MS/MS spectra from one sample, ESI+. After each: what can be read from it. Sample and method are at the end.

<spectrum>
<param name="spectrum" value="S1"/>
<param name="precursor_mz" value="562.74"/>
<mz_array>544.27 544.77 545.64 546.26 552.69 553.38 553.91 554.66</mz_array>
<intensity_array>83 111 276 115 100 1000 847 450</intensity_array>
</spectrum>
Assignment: Reads as inorganic or metal-containing ion. Retention 305 s.

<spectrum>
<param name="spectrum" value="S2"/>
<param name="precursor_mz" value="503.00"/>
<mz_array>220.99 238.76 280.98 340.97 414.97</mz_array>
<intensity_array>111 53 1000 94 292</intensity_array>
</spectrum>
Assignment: Reads as inorganic or metal-containing ion. Retention 820 s.

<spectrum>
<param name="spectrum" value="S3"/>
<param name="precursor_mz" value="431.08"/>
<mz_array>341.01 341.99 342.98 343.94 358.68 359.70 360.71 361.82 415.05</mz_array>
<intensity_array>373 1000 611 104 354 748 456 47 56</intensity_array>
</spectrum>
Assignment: Reads as inorganic or metal-containing ion. Retention 834 s.

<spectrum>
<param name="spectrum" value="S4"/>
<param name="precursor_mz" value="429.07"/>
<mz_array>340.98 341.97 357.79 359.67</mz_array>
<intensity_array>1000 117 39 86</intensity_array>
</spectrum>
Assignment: Reads as inorganic or metal-containing ion. Retention 922 s.

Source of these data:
Source: Bacillus polymyxa
MS platform: LTQ FT
Sample: material: microbial culture; method: flow-probe liquid microjunction sampling, LTQ FT, MS1
Project: 40 Microbial Strains Worldwide Real-Time Metabolomics Using Flow-Probe Raw Thermo Files
